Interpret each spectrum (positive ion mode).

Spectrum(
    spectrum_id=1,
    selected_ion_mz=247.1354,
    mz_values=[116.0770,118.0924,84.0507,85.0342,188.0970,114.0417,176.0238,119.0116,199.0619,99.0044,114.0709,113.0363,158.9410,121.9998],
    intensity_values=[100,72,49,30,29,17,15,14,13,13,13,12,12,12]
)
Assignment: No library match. No formula scored well. Mass differences fit C5H7NO3 to 118.0924. Elutes at 0.5 min.

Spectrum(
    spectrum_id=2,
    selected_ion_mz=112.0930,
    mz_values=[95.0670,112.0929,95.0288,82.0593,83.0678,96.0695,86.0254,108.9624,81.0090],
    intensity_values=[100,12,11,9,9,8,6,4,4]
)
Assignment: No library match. No formula scored well. Mass differences fit NH3 to 95.0670. Elutes at 0.5 min.

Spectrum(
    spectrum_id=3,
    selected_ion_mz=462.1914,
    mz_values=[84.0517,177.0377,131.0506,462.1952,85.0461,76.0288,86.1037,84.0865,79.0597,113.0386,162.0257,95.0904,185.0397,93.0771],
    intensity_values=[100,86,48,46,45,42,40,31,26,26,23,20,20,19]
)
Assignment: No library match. No formula scored well. Elutes at 2.6 min.

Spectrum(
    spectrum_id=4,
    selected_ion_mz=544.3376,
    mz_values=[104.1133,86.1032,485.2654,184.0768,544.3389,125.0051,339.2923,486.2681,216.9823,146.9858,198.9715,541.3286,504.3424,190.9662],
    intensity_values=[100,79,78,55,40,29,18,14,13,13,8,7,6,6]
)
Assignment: Fragment formulas: 485.2654 C25H42O7P+, 184.0768 C12H10NO+. Tentative composition C28H51NO7P+. Some main peaks are unassigned, so the spectrum may be mixed. Elutes at 3.6 min.

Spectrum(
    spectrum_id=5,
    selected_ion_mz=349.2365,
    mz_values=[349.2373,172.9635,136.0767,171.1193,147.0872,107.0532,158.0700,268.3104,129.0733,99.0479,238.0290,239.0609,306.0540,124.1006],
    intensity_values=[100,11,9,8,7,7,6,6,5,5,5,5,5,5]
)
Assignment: Tentative composition C21H33O4+. Elutes at 3.7 min.

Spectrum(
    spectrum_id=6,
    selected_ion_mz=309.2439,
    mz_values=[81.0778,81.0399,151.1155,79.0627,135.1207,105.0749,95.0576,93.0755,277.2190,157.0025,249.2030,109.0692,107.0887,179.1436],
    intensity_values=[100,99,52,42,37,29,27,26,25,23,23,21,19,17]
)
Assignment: Tentative composition C19H33O3+. This spectrum alone may not be enough to confirm it. Some main peaks are unassigned, so the spectrum may be mixed. Elutes at 4.1 min.

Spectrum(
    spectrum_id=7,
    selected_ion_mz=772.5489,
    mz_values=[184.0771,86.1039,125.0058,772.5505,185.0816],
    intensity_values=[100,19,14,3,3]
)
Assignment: Likely the lipid PC 34:3;O (C42H78NO9P, [M+H]+). Confidence 0.81. Elutes at 4.6 min.

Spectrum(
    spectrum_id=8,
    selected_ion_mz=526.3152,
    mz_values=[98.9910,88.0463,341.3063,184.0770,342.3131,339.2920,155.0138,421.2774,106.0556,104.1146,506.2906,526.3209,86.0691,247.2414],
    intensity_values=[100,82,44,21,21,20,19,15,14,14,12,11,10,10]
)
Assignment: Main product ions: 341.3063 C21H41O3+, 339.2920 C21H39O3+, 247.2414 C18H31+, 184.0770 C12H10NO+. Tentative composition C24H49NO9P+. Some main peaks are unassigned, so the spectrum may be mixed. Elutes at 4.7 min.

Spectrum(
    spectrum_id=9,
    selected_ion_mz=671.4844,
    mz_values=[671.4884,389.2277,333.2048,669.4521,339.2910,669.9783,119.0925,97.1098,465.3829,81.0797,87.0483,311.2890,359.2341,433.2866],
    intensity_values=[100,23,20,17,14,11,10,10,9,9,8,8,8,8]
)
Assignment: Tentative composition C39H68NaO7+. Another ion of the same compound would help confirm this. Elutes at 5.0 min.

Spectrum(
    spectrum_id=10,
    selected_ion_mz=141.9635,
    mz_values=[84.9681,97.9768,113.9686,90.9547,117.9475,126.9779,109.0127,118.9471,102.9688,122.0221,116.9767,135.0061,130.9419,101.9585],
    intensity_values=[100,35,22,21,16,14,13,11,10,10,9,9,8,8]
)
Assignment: Likely inorganic or metal-containing ion. Confidence 0.80. Elutes at 6.5 min.

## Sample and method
Species: Mus musculus
Mass spectrometer: impact
Study design: Mouse ears were infected intradermally with Leishmania major or left uninfected, and tissue from the lesion center and the surrounding edge was collected 8 weeks later. The study asks how infection changes host tissue metabolite profiles, mainly glycerophosphocholines.
Treatment: uninfected control
Time: 8 weeks post-infection
Material: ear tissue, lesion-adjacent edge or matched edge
Extract: aqueous (50% methanol)
Data set: Leishmania major ear infection Apr 2017
